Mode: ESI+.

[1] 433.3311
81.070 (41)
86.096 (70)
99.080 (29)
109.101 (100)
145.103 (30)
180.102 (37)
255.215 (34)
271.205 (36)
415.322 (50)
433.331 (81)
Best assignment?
Losses from the precursor: H2O to 415.322. Fragments with one fitting formula: 109.101 C8H13+, 86.096 C5H12N+, 81.070 C6H9+. Eluted at 3.2 min.

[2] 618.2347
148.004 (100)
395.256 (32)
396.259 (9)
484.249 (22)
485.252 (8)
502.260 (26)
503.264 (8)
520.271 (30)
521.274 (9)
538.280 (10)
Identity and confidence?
[M+Na]+ of C26H45NO10S2; a weak lead is 3-Sulfocholyltaurine, CC(CCC(=O)NCCS(=O)(=O)O)C1CCC2C3C(O)CC4CC(OS(=O)(=O)O)CCC4(C)C3CC(O)C12C or something close to it. Estimated probability 0.52. Eluted at 3.2 min.
Candidates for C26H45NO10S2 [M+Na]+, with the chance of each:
  14% 3-Sulfocholyltaurine, CC(CCC(=O)NCCS(=O)(=O)O)C1CCC2C3C(O)CC4CC(OS(=O)(=O)O)CCC4(C)C3CC(O)C12C
  9% CC(CCC(=O)NCCS(=O)(=O)O)C1CCC2C3C(OS(=O)(=O)O)CC4CC(O)CCC4(C)C3CC(O)C12C
  7% CC(CCC(=O)NCCS(=O)(=O)O)C1CCC2C3C(OS(=O)(=O)O)C(O)C4CC(O)CCC4(C)C3CCC12C
  70% none of these

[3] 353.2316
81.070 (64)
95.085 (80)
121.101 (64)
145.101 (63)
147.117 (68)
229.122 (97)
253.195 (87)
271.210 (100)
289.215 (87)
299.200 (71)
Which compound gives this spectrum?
Losses from the precursor: 3 H2O to 299.200, CH2O2 + H2O to 289.215. Fragments with one fitting formula: 147.117 C11H15+, 145.101 C11H13+, 121.101 C9H13+, 95.085 C7H11+, 81.070 C6H9+. Eluted at 3.0 min.

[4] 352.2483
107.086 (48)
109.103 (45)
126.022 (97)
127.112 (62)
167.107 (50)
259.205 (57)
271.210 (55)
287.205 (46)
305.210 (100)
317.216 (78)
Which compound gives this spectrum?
The ion is C20H34NO4+. This scan alone may not settle the call. Much of the strong signal is not assigned to this ion. Eluted at 3.3 min.

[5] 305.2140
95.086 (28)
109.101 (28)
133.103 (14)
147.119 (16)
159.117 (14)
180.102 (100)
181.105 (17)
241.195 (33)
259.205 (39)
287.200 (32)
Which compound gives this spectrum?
Fragments with one fitting formula: 95.086 C7H11+. Eluted at 3.2 min.

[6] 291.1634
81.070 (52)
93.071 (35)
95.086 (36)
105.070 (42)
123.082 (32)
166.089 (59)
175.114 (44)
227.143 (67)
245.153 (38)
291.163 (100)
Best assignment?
Fragments with one fitting formula: 105.070 C8H9+, 95.086 C7H11+, 93.071 C7H9+, 81.070 C6H9+. Eluted at 3.0 min.

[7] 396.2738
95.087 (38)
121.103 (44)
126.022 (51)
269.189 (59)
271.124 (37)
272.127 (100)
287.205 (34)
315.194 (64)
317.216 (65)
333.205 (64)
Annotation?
Ion formula probably C22H38NO5+. Much of the strong signal is not assigned to this ion. Eluted at 3.3 min.

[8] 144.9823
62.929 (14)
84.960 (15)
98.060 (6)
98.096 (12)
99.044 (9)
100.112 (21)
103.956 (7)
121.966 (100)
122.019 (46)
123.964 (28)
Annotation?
Likely inorganic or metal-containing ion. Estimated probability 0.80. Eluted at 3.0 min.

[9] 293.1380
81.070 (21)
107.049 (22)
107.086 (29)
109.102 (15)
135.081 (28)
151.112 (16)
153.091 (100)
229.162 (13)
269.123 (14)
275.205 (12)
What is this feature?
Likely formula C16H20O5 ([M+H]+, ion C16H21O5+). Estimated probability 0.71. Eluted at 3.2 min.

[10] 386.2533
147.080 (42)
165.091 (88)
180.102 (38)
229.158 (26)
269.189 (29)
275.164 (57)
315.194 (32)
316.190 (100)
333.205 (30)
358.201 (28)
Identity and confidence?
Peaks explained: 316.190 C19H26NO3+, 165.091 C10H13O2+. Ion formula probably C20H36NO6+. Estimated probability 0.68. Eluted at 3.0 min.

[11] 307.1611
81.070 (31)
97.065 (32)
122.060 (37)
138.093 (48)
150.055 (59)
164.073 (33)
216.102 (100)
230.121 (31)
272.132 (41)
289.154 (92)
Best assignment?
Fragments with one fitting formula: 81.070 C6H9+. Eluted at 3.0 min.

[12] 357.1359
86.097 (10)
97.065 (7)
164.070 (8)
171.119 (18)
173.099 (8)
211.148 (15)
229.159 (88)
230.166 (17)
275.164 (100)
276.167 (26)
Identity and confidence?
Fragments with one fitting formula: 86.097 C5H12N+. Eluted at 3.1 min.

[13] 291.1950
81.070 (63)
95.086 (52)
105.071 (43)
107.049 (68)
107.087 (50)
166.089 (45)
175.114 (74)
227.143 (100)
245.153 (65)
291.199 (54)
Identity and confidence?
Losses from the precursor: C2H6O to 245.153. Fragments with one fitting formula: 105.071 C8H9+, 95.086 C7H11+, 81.070 C6H9+. Eluted at 3.0 min.

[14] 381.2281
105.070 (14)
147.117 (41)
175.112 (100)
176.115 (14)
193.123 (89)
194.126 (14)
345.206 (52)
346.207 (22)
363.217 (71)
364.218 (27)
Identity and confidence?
Losses from the precursor: H2O to 363.217, 2 H2O to 345.206. Likely formula C21H32O6 ([M+H]+, ion C21H33O6+). Estimated probability 0.75. Eluted at 3.1 min.

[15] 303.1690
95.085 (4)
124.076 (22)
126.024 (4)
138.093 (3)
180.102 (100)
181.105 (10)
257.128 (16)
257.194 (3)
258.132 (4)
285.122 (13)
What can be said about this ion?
Losses from the precursor: C2H6O to 257.128. Ion formula probably C17H23N2O3+. This scan alone may not settle the call. Estimated probability 0.70. Eluted at 3.1 min.

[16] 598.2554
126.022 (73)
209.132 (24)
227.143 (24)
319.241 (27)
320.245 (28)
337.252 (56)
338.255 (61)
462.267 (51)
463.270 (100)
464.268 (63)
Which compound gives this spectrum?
Likely formula C26H45NO10S2 ([M+H]+, ion C26H46NO10S2+). What was isolated is the M+2 isotope of that ion. Estimated probability 0.79. Eluted at 3.2 min.

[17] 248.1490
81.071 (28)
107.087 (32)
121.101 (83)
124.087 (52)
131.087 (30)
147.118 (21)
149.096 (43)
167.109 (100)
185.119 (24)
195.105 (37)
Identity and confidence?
Likely formula C11H18O5 ([M+NH4]+, ion C11H22NO5+). Estimated probability 0.95. Eluted at 3.1 min.

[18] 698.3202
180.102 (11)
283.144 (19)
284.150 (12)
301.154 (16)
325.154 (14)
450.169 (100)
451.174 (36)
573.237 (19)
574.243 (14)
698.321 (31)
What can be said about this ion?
Assigned ions: 574.243 C33H36NO8+, 573.237 C28H37N4O7S+, 180.102 C10H14NO2+. Likely formula C35H47N5O8S ([M+H]+, ion C35H48N5O8S+). Estimated probability 0.85. Eluted at 3.2 min.

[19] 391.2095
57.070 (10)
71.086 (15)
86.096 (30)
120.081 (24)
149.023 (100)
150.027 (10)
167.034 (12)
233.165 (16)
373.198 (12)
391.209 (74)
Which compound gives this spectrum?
Losses from the precursor: H2O to 373.198. Fragments with one fitting formula: 120.081 C8H10N+, 86.096 C5H12N+, 71.086 C5H11+, 57.070 C4H9+. Eluted at 3.0 min.

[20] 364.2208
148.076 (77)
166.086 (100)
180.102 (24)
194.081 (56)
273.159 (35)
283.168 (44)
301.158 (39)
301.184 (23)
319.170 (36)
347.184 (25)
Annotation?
Losses from the precursor: C3H9NO2 to 273.159. Ion formula probably C19H30N3O4+. This scan alone may not settle the call. Estimated probability 0.69. Eluted at 3.1 min.

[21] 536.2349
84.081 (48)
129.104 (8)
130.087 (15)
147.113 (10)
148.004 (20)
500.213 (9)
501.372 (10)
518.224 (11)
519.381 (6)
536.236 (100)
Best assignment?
Losses from the precursor: H2O to 518.224, 2 H2O to 500.213. Fragments with one fitting formula: 84.081 C5H10N+. Ranked ion formulas (unconfirmed): C27H33F3N3O5+ 0.18. Eluted at 3.3 min.

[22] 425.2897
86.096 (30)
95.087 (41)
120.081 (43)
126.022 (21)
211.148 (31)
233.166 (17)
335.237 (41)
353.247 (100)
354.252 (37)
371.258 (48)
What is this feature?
Losses from the precursor: 3 H2O to 371.258. Fragments with one fitting formula: 120.081 C8H10N+, 95.087 C7H11+, 86.096 C5H12N+. Eluted at 3.1 min.

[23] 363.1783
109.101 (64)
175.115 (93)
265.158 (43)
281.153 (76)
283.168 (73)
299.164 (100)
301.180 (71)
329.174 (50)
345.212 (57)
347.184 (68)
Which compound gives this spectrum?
Losses from the precursor: CH2O2 + H2O to 299.164. Likely formula C20H26O6 ([M+H]+, ion C20H27O6+). Eluted at 3.2 min.

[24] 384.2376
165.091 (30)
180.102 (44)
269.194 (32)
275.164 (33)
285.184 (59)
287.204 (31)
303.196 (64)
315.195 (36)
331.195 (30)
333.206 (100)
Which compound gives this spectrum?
The ion is C20H34NO6+. Eluted at 3.1 min.

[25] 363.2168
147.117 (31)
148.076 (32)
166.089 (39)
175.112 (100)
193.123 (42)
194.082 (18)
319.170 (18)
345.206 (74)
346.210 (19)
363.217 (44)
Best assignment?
Losses from the precursor: H2O to 345.206. The ion is C21H31O5+. This scan alone may not settle the call. Estimated probability 0.97. Eluted at 3.2 min.

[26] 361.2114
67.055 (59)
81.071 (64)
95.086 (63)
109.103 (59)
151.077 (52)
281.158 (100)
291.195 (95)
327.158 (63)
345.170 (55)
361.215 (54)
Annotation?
Fragments with one fitting formula: 95.086 C7H11+, 81.071 C6H9+, 67.055 C5H7+. Eluted at 3.1 min.

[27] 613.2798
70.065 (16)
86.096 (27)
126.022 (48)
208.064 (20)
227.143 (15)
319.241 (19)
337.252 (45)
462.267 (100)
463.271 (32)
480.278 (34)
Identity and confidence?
Assigned ions: 462.267 C22H40NO9+, 208.064 C7H14NO4S+, 126.022 C2H8NO3S+, 86.096 C5H12N+. Ion formula probably C26H49N2O10S2+. Estimated probability 0.56. Eluted at 3.0 min.
Candidates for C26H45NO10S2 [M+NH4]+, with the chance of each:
  12% 3-Sulfocholyltaurine, CC(CCC(=O)NCCS(=O)(=O)O)C1CCC2C3C(O)CC4CC(OS(=O)(=O)O)CCC4(C)C3CC(O)C12C
  88% none of these

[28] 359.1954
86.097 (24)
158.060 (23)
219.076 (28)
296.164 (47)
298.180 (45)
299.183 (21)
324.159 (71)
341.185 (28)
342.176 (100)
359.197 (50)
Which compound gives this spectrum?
Losses from the precursor: H2O to 341.185, H2O + NH3 to 324.159. Likely formula C20H26N2O4 ([M+H]+, ion C20H27N2O4+). Estimated probability 0.71. Eluted at 3.1 min.

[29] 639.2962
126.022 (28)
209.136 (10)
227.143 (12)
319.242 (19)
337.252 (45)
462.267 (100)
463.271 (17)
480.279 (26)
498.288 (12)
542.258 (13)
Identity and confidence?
Fragment formulas: 227.143 C16H19O+, 209.136 C13H21S+, 126.022 C2H8NO3S+. Ion formula probably C28H51N2O10S2+. Estimated probability 0.59. Eluted at 3.2 min.
Candidates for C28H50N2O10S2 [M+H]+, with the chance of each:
  10% CC(CCC(=O)NCCS(=O)(=O)O)C1CCC2C3C(O)CC4CC(OS(=O)(=O)OCCN)CCC4(C)C3CC(O)C12C (in silico)
  90% none of these

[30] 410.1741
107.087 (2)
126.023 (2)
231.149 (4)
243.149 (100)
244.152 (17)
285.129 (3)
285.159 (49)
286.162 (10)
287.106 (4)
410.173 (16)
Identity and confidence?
Ion formula probably C19H28N3O5S+. Estimated probability 0.58. Eluted at 3.2 min.

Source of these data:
Organism: Mus musculus
MS platform: Q-Exactive
Preparation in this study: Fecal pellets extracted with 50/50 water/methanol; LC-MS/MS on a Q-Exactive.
Time: collection 8
Setting: In chamber
Medium: high-fat diet
Material: feces
Cage: 2
Treatment: intermittent hypoxia (IHH)
Extract: 50/50 water/methanol
Latitude and longitude as deposited: 32.84 N, 117.26 W
Genotype: LDLR knockout
Dose: 8 weeks
Dataset: Mouse Fecal Metabolites
